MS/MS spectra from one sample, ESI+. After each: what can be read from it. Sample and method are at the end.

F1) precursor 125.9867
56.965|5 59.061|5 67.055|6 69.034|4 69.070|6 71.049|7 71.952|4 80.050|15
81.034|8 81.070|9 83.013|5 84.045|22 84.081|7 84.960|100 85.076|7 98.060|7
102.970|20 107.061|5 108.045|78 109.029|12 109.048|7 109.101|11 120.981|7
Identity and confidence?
Probably not a sample metabolite as such: calcium adduct ion, CaC3H4NO2+. RT = 4.0 min

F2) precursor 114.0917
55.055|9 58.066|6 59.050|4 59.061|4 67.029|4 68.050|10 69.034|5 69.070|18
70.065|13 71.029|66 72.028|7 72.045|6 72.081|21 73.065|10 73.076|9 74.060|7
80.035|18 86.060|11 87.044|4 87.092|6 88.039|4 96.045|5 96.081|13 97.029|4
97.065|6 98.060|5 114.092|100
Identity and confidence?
C6H12NO+; most likely C6H11NO as [M+H]+. No structure assigned. RT = 4.0 min.
Peaks:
- 55.055: C4H7+
- 58.066: C3H8N+
- 59.050: C3H7O+
- 68.050: C4H6N+
- 69.034: C4H5O+
- 69.070: C5H9+
- 70.065: C4H8N+
- 72.045: C3H6NO+
- 72.081: C4H10N+
- 73.065: C4H9O+
- 74.060: C3H8NO+
- 86.060: C4H8NO+
- 96.081: C6H10N+
- 97.065: C6H9O+
- 98.060: C5H8NO+
- 114.092: C6H12NO+ precursor

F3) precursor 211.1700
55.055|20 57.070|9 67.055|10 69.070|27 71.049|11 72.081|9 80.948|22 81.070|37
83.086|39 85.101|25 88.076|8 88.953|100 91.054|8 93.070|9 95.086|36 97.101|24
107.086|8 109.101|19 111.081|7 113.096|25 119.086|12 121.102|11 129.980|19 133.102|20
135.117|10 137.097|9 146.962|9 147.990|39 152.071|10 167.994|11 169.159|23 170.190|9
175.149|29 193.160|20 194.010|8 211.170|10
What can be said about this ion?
Composition C13H23O2+; not identified further. RT = 4.0 min.
Peaks:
- 55.055: C4H7+
- 57.070: C4H9+
- 67.055: C5H7+
- 69.070: C5H9+
- 71.049: C4H7O+
- 81.070: C6H9+
- 83.086: C6H11+
- 85.101: C6H13+
- 91.054: C7H7+
- 93.070: C7H9+
- 95.086: C7H11+
- 97.101: C7H13+
- 107.086: C8H11+
- 109.101: C8H13+
- 111.081: C7H11O+
- 113.096: C7H13O+
- 121.102: C9H13+
- 133.102: C10H13+
- 135.117: C10H15+
- 137.097: C9H13O+
- 169.159: C11H21O+
- 175.149: C13H19+
- 193.160: C13H21O+
- 211.170: C13H23O2+ precursor

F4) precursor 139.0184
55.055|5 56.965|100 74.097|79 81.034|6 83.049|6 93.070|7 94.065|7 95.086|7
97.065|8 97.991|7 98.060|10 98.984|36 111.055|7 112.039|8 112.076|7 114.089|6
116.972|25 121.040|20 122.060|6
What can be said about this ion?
Formula: undetermined. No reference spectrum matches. RT = 4.0 min

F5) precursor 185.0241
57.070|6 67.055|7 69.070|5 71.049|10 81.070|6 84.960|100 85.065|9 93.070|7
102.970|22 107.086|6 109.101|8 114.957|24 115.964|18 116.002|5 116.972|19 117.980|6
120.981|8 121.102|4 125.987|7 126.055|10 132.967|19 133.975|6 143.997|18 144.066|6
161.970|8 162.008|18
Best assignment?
Likely inorganic or metal-containing ion. RT = 4.0 min

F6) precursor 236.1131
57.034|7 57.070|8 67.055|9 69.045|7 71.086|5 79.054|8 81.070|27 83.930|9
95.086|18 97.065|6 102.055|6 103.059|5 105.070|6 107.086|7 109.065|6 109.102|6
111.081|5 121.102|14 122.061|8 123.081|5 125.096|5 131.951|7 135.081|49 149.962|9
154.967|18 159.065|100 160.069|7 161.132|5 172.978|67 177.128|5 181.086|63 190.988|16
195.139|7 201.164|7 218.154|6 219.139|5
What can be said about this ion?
Ion formula probably C9H18NO6+. A better scan would help confirm this. Much of the strong signal is not assigned to this ion. RT = 4.0 min

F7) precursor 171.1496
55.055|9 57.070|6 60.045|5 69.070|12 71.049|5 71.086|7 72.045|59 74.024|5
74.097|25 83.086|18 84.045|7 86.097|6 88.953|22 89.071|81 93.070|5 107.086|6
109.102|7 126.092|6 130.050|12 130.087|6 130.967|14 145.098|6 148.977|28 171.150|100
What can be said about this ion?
[M+H]+ of C9H18N2O; best candidate, uncertain: 3-Cyclohexyl-1,1-dimethylurea, CN(C)C(=O)NC1CCCCC1. RT = 4.0 min.
Candidates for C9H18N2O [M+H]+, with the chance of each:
- 3-Cyclohexyl-1,1-dimethylurea, CN(C)C(=O)NC1CCCCC1: 0.57
- not listed: 0.43
Peaks:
- 55.055: C4H7+
- 57.070: C4H9+
- 60.045: C2H6NO+
- 69.070: C5H9+
- 71.049: C4H7O+
- 71.086: C5H11+
- 72.045: C3H6NO+
- 74.097: C4H12N+
- 83.086: C6H11+
- 84.045: C4H6NO+
- 86.097: C5H12N+
- 89.071: C3H9N2O+
- 93.070: C7H9+
- 107.086: C8H11+
- 109.102: C8H13+
- 126.092: C7H12NO+
- 171.150: C9H19N2O+ precursor

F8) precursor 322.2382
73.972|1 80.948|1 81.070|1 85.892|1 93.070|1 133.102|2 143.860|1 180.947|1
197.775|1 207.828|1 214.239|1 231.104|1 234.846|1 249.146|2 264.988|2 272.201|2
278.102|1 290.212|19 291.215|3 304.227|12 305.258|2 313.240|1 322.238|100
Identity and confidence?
C19H32NO3+; most likely C19H31NO3 as [M+H]+. No structure assigned. RT = 4.1 min.
Peaks:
- 81.070: C6H9+
- 93.070: C7H9+
- 133.102: C10H13+
- 272.201: C18H26NO+
- 290.212: C18H28NO2+
- 304.227: C19H30NO2+
- 322.238: C19H32NO3+ precursor

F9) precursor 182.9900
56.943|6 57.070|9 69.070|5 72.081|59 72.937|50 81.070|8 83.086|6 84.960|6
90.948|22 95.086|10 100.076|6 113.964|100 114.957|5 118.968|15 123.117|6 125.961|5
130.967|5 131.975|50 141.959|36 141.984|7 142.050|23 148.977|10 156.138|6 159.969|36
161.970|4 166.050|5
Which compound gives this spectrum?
Likely inorganic or metal-containing ion. A better scan would help confirm this. RT = 4.1 min

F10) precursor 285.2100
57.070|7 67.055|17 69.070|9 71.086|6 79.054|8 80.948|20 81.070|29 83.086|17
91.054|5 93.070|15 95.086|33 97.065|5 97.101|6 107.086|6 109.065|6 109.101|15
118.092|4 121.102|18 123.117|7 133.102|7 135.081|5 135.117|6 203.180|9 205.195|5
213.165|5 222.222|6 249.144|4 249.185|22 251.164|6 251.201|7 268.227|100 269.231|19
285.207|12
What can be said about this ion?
Small ions: 135.117 C10H15+, 123.117 C9H15+, 121.102 C9H13+, 109.101 C8H13+, 107.086 C8H11+, 97.101 C7H13+, 95.086 C7H11+, 93.070 C7H9+, 83.086 C6H11+, 81.070 C6H9+, 79.054 C6H7+, 71.086 C5H11+, 69.070 C5H9+, 67.055 C5H7+, 57.070 C4H9+. Formula: undetermined. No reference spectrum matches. RT = 4.1 min

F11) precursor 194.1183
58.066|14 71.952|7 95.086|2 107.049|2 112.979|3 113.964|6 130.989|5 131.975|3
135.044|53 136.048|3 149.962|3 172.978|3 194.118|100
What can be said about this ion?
C11H16NO2+; most likely C11H15NO2 as [M+H]+. No structure assigned. RT = 4.1 min.
Peaks:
- 58.066: C3H8N+
- 95.086: C7H11+
- 107.049: C7H7O+
- 135.044: C8H7O2+
- 194.118: C11H16NO2+ precursor

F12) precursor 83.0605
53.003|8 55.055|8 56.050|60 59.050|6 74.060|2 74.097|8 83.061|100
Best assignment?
C4H7N2+; most likely C4H6N2 as [M+H]+. No structure assigned. RT = 4.2 min.
Candidates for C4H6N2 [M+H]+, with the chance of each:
- Fomepizole, Cc1cn[nH]c1: 0.42
- 4-methylimidazole, Cc1cnc[nH]1: 0.08
- not listed: 0.50
Peaks:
- 56.050: C3H6N+
- 83.061: C4H7N2+ precursor

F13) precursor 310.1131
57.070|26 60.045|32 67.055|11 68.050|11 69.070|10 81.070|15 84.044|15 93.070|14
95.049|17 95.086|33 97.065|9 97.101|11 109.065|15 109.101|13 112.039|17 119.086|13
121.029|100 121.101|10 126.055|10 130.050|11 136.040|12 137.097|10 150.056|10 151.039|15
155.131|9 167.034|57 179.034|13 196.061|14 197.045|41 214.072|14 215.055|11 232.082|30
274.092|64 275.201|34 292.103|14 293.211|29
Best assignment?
Tentatively N-acetylneuraminate, CC(=O)NC1C(O)CC(O)(C(=O)O)OC1C(O)C(O)CO or a related isomer (C11H19NO9, [M+H]+). Likely class: Organooxygen compounds. RT = 4.2 min.
Candidates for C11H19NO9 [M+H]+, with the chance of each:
- N-acetylneuraminate, CC(=O)NC1C(O)CC(O)(C(=O)O)OC1C(O)C(O)CO: 0.39
- Aceneuramic acid, CC(=O)NC(C(O)CC(=O)C(=O)O)C(O)C(O)C(O)CO: 0.21
- CC(=O)NC1C(O)CC(O)(C(=O)O)OC(CO)C(O)C1O: 0.06
- CC(=O)NC(C(O)C(O)CO)C1OC(O)(C(=O)O)CC1O: 0.05
- CC(=O)NC1C(O)CC(O)(C(=O)O)OC(C(O)CO)C1O: 0.05
- not listed: 0.24
Peaks:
- 57.070: C4H9+
- 60.045: C2H6NO+
- 67.055: C5H7+
- 68.050: C4H6N+
- 69.070: C5H9+
- 81.070: C6H9+
- 84.044: C4H6NO+
- 93.070: C7H9+
- 95.049: C6H7O+
- 95.086: C7H11+
- 97.065: C6H9O+
- 97.101: C7H13+
- 109.065: C7H9O+
- 109.101: C8H13+
- 112.039: C5H6NO2+
- 119.086: C9H11+
- 121.029: C7H5O2+
- 121.101: C9H13+
- 126.055: C6H8NO2+
- 130.050: C5H8NO3+
- 136.040: C7H6NO2+
- 137.097: C9H13O+
- 150.056: C8H8NO2+
- 151.039: C8H7O3+
- 167.034: C8H7O4+
- 179.034: C9H7O4+
- 196.061: C9H10NO4+
- 197.045: C9H9O5+
- 214.072: C9H12NO5+
- 215.055: C9H11O6+
- 232.082: C9H14NO6+
- 274.092: C11H16NO7+
- 292.103: C11H18NO8+

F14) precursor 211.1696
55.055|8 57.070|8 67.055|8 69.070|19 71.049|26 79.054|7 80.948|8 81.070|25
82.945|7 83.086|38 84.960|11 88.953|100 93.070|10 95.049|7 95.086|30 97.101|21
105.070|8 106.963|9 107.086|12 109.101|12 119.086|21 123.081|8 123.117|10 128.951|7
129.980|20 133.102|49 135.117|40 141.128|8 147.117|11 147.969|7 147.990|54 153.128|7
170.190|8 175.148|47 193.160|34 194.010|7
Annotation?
Composition C13H23O2+; not identified further. RT = 4.2 min.
Peaks:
- 55.055: C4H7+
- 57.070: C4H9+
- 67.055: C5H7+
- 69.070: C5H9+
- 71.049: C4H7O+
- 79.054: C6H7+
- 81.070: C6H9+
- 83.086: C6H11+
- 93.070: C7H9+
- 95.049: C6H7O+
- 95.086: C7H11+
- 97.101: C7H13+
- 105.070: C8H9+
- 107.086: C8H11+
- 109.101: C8H13+
- 123.081: C8H11O+
- 123.117: C9H15+
- 133.102: C10H13+
- 135.117: C10H15+
- 141.128: C9H17O+
- 147.117: C11H15+
- 153.128: C10H17O+
- 175.148: C13H19+
- 193.160: C13H21O+

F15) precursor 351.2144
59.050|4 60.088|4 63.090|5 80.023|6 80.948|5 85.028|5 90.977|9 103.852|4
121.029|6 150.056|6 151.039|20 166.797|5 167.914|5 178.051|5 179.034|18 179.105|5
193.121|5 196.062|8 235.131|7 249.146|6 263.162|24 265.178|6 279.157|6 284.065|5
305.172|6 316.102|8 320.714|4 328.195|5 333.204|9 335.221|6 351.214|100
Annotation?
C18H32NaO5+; most likely C18H32O5 as [M+Na]+. No structure assigned. A better scan would help confirm this. RT = 4.2 min.
Peaks:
- 59.050: C3H7O+
- 85.028: C4H5O2+
- 121.029: C7H5O2+
- 151.039: C8H7O3+
- 179.105: C9H16NaO2+
- 193.121: C10H18NaO2+
- 235.131: C12H20NaO3+
- 249.146: C13H22NaO3+
- 263.162: C14H24NaO3+
- 265.178: C14H26NaO3+
- 279.157: C14H24NaO4+
- 305.172: C16H26NaO4+
- 333.204: C18H30NaO4+
- 351.214: C18H32NaO5+ precursor

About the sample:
Organism: Mus musculus
Mass spectrometer: Q Exactive
Sample metadata: material: blood plasma; time: 10 weeks
Data set: 2018 Mouse intermittent hypoxia (IH) - Blood plasma
